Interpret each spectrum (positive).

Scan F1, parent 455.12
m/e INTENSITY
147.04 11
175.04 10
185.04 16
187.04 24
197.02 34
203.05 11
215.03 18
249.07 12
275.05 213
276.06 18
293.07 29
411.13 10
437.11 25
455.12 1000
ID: [M+Na]+ of C18H24O12; a weak lead is Asperulosidic acid, CC(=O)OCC1=CC(O)C2C(C(=O)O)=COC(OC3OC(CO)C(O)C(O)C3O)C12 or something close to it. Likely class: Prenol lipids. RT 114 s.
Ranked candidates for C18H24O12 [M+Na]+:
  Asperulosidic acid, CC(=O)OCC1=CC(O)C2C(C(=O)O)=COC(OC3OC(CO)C(O)C(O)C3O)C12 (0.34)
  CC(=O)OCC1(O)C=CC2C(C(=O)O)=COC(OC3OC(CO)C(O)C(O)C3O)C21 (0.07)
  something else (0.59)

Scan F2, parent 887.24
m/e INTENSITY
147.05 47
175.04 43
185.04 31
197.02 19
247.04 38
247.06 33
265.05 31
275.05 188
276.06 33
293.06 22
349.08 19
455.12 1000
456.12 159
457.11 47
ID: Likely formula C18H24O12 ([2M+Na]+, ion C36H48NaO24+). This ion alone may not settle the call. RT 115 s.

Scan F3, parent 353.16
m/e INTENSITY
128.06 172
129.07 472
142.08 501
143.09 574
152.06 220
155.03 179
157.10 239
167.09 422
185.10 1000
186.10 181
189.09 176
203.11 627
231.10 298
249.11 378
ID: Tentatively C=C1C(=O)OC2C1C(OC(=O)C(C)CO)CC1(C)C(O)CCC(=O)C21 (C18H24O7, [M+H]+). Likely class: Naphthofurans. RT 137 s.
Ranked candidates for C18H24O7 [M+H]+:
  C=C1C(=O)OC2C1C(OC(=O)C(C)CO)CC1(C)C(O)CCC(=O)C21 (0.70)
  something else (0.30)

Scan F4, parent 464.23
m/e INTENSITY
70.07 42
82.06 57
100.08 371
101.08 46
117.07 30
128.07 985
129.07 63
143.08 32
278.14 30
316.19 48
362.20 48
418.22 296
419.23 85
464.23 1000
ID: Ion formula probably C24H34NO8+. RT 142 s.
Ranked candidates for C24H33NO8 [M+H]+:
  C=C(CO)C(=O)OC1CC(C)=CCCC(CO)=CC2OC(=O)C(CN3CCCC3C(=O)O)C21 (0.22)
  C=CC1(C)CC(OC(=O)C(=C)CO)C2C(CN3CCCC3C(=O)O)C(=O)OC2C1C(=C)CO (0.18)
  C=C(CO)C(=O)OC1CC(C)=CCCC(CO)=CC(O)C1C1CN2CCCC2C(=O)OC1=O (0.16)
  C=CC1(C)CC(OC(=O)C(=C)CO)C(C2CN3CCCC3C(=O)OC2=O)C(O)C1C(=C)CO (0.09)
  something else (0.35)

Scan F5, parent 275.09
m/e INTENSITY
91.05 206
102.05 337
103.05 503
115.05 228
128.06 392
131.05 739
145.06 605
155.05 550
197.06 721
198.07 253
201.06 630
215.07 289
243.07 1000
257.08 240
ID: Likely formula C15H14O5 ([M+H]+, ion C15H15O5+). RT 150 s.
Ranked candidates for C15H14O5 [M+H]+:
  COC1=CC(=O)OC1=C(OC)C1OC1c1ccccc1 (0.05)
  methysticin, COC1=CC(=O)OC(C=Cc2ccc3c(c2)OCO3)C1 (0.05)
  something else (0.90)

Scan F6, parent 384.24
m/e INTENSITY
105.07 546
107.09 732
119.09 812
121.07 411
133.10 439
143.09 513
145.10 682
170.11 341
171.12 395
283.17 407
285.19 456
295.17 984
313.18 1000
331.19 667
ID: Tentatively CC1CCC2(C)C(CC(O)C(O)C23CO3)C1(C)CCC1=CC(=O)OC1O (C20H30O6, [M+NH4]+). RT 167 s.
Ranked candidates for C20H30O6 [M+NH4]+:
  CC1CCC2(C)C(CC(O)C(O)C23CO3)C1(C)CCC1=CC(=O)OC1O (0.67)
  something else (0.33)

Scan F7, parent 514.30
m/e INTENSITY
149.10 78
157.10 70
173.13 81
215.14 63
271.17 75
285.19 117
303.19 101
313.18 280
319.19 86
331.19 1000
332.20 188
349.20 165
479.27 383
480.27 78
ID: Ion formula C26H44NO9+; adduct and structure open. RT 190 s.

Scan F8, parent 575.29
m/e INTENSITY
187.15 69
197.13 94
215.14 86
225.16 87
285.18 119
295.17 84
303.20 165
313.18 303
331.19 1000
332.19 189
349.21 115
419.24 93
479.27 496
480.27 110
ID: [M+H]+ of C31H42O10; probably Asclepin, CC(=O)OC1CC(C)OC2OC3CC4CCC5C(CCC6(C)C(C7=CC(=O)OC7)CCC56O)C4(C=O)CC3OC12O or a near isomer. This scan alone may not settle the call. RT 190 s.
Ranked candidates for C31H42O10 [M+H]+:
  Asclepin, CC(=O)OC1CC(C)OC2OC3CC4CCC5C(CCC6(C)C(C7=CC(=O)OC7)CCC56O)C4(C=O)CC3OC12O (0.34)
  CC(=O)OC1CC(C)OC2OC3CC4(C=O)C(CCC5C4CCC4(C)C(C6=CC(=O)OC6)CCC54O)CC3OC12O (0.15)
  something else (0.51)

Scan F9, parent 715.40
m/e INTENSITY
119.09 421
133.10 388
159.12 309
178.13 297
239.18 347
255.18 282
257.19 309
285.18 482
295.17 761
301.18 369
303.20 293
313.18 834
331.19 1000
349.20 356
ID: Ion formula probably C40H59O11+. RT 209 s.

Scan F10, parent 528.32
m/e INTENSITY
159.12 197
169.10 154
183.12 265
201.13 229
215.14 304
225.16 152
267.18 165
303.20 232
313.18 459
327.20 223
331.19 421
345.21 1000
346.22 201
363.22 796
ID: Ion formula probably C34H42NO4+. This spectrum alone may not be enough to confirm it. RT 210 s.
Ranked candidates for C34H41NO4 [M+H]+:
  Phomapyrrolidone B, CC1=CC2(C)C(=C(C)C3C4CC(C)CC(C)C4C4Oc5ccc(cc5)CC5C(O)=NC(=O)C5C(=O)C2C43)C1C (0.09)
  CC1=CC2(C)C(=C(C)C3C4CC(C)CC(C)C4C4Oc5ccc(cc5)CC5(O)C=C(C(=O)C2C43)C(O)=N5)C1C (0.06)
  something else (0.85)

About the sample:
MS platform: Maxis II HD Bruker q-TOF
This injection: run type: standard
Title: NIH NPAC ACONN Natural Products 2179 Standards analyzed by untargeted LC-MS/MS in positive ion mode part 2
